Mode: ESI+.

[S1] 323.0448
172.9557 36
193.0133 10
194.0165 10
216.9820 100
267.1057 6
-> Candidate ion formulas, none certain: C11H17O7P2+ (54% of fragment height). It comes off at 8.0 min.

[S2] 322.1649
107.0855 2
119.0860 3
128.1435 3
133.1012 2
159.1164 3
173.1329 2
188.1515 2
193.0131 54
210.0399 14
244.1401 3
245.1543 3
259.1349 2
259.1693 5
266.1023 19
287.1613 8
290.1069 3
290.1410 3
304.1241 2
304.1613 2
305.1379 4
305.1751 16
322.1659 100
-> Ion C17H24NO5+, likely [M+H]+ of C17H23NO5; structure open. Confidence 0.80. It comes off at 8.1 min.

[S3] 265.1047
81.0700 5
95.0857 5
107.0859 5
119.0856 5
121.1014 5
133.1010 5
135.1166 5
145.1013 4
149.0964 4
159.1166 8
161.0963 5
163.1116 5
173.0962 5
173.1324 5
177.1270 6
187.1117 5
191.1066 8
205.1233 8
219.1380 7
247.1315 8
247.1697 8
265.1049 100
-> Tentative composition C12H18NaO5+. Confidence 0.55. It comes off at 8.3 min.

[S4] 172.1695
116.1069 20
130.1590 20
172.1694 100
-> Ion C10H22NO+, likely [M+H]+ of C10H21NO; structure open. Class: Carboxylic acids and derivatives. Confidence 0.99. It comes off at 8.4 min.
Possible structures for C10H21NO [M+H]+ (probability): N,N-Dibutylacetamide, CCCCN(CCCC)C(C)=O: 39%; other: 61%

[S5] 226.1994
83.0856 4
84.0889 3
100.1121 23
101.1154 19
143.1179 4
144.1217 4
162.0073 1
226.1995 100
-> [M+H]+ of C13H24N2O: Dicyclohexylurea, O=C(NC1CCCCC1)NC1CCCCC1. Class: Organic carbonic acids and derivatives. The selected precursor is its M+1 isotope peak. Confidence 0.91. It comes off at 8.5 min.

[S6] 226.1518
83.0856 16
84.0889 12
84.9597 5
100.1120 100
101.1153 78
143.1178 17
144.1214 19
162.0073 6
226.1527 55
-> The ion is C13H21O3+. The selected precursor is its M+1 isotope peak. It comes off at 8.6 min.

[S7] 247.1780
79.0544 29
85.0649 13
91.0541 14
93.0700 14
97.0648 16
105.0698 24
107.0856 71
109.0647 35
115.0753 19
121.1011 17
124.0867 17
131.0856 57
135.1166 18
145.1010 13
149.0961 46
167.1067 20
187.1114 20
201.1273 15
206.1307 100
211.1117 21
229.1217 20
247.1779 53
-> The ion is C13H24N2NaO+. Another ion of the same compound would help confirm this. Confidence 0.98. It comes off at 8.6 min.

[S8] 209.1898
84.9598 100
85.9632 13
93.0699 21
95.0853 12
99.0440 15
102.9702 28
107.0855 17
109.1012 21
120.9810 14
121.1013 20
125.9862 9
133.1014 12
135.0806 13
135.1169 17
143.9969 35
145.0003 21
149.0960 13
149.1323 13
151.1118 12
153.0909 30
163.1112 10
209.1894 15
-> Tentative composition C14H25O+. It comes off at 8.7 min.

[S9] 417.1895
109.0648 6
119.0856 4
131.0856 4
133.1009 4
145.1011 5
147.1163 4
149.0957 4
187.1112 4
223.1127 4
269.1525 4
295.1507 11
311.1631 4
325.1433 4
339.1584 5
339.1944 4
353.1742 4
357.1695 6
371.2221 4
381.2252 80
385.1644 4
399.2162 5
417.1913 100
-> Tentative composition C23H29O7+. This scan alone may not settle the call. It comes off at 8.8 min.

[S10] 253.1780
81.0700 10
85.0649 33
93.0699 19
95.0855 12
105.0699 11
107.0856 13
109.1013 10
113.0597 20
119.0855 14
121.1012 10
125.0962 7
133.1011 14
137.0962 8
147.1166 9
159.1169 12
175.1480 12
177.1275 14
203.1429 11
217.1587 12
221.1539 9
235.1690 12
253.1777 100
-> Fragments with one fitting formula: 113.0597 C6H9O2+, 93.0699 C7H9+, 85.0649 C5H9O+. It comes off at 8.8 min.

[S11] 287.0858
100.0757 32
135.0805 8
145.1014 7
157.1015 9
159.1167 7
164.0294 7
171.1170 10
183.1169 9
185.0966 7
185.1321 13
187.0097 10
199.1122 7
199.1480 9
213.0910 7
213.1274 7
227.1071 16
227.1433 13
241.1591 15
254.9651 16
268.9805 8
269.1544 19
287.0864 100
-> Fragments with one fitting formula: 171.1170 C13H15+, 157.1015 C12H13+, 100.0757 C5H10NO+. It comes off at 8.8 min.

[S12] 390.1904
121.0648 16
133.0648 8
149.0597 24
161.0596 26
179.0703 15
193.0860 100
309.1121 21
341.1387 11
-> Ion C21H28NO6+, likely [M+NH4]+ of C21H24O6; structure open. Confidence 0.79. It comes off at 8.9 min.

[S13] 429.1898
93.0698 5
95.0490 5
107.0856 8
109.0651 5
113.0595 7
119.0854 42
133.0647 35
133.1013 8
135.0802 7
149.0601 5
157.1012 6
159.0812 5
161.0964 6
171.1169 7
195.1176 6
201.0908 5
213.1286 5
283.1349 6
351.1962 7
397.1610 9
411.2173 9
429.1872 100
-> Tentative composition C22H30NaO7+. Another ion of the same compound would help confirm this. Confidence 0.65. It comes off at 9.0 min.

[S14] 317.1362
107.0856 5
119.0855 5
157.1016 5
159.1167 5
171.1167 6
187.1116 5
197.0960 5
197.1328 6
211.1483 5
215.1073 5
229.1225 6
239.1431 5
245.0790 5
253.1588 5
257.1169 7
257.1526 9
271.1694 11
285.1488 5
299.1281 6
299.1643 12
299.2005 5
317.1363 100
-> Ion C16H22NaO5+, likely [M+Na]+ of C16H22O5; structure open. Confidence 0.84. It comes off at 9.0 min.

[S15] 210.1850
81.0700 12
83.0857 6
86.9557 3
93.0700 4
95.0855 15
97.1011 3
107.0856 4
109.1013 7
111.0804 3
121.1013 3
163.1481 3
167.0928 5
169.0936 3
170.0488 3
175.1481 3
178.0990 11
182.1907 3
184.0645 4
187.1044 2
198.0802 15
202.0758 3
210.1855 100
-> The ion is C13H24NO+. Confidence 1.00. It comes off at 9.2 min.

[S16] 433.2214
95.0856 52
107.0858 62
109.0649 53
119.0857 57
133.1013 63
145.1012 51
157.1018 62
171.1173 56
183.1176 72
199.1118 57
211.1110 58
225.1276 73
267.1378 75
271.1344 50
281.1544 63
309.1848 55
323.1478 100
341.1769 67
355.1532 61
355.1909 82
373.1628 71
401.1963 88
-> Tentative composition C24H33O7+. This scan alone may not settle the call. Confidence 0.86. It comes off at 9.3 min.

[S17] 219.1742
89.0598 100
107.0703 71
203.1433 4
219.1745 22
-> Tentative composition C15H23O+. Another ion of the same compound would help confirm this. Much of the strong signal is not assigned to this ion. It comes off at 9.4 min.

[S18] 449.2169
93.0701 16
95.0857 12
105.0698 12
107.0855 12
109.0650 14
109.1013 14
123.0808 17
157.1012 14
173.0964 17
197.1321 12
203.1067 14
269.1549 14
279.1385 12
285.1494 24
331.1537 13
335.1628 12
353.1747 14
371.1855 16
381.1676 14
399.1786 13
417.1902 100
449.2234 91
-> Neutral losses: CH4O to 417.1902. Fragments with one fitting formula: 123.0808 C8H11O+, 109.0650 C7H9O+, 93.0701 C7H9+. It comes off at 9.5 min.

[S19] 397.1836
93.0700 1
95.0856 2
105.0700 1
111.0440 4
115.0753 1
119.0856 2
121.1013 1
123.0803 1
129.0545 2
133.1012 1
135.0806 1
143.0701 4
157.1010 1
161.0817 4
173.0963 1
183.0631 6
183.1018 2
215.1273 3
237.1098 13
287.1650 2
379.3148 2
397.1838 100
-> Tentative composition C18H30NaO8+. This spectrum alone may not be enough to confirm it. Confidence 0.65. It comes off at 9.5 min.

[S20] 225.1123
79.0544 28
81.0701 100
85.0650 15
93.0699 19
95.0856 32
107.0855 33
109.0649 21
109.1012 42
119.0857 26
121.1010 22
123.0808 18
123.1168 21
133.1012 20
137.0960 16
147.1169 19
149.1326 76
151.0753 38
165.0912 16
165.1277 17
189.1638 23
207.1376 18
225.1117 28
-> Ion C12H17O4+, likely [M+H]+ of C12H16O4; structure open. Confidence 0.83. It comes off at 9.6 min.

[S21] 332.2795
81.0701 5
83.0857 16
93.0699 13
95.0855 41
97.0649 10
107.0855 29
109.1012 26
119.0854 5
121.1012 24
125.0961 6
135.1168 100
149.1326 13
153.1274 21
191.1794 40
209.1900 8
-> Ion C18H38NO4+, likely [M+NH4]+ of C18H34O4; structure open. Confidence 0.89. It comes off at 9.6 min.
Possible structures for C18H34O4 [M+NH4]+ (probability): CC(C)CC(C)(C#CC(C)(CC(C)C)OCCO)OCCO: 29%; other: 71%

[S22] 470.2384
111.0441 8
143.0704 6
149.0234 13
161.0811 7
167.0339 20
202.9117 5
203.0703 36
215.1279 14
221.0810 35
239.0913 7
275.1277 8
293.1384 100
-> Candidate ion formulas, none certain: C23H36NO9+ (90% of fragment height). If right, neutral C23H32O9, [M+NH4]+. Fragments with one fitting formula: 161.0811 C7H13O4+, 143.0704 C7H11O3+, 111.0441 C6H7O2+. It comes off at 9.7 min.

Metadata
Source given for the study: environmental samples
Mass spectrometer: Q Exactive
Extract: solid phase extraction (PPL), methanol
Method: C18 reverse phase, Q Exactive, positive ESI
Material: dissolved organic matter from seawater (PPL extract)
Data set: Lab ETNP 2017 and 2018
MassIVE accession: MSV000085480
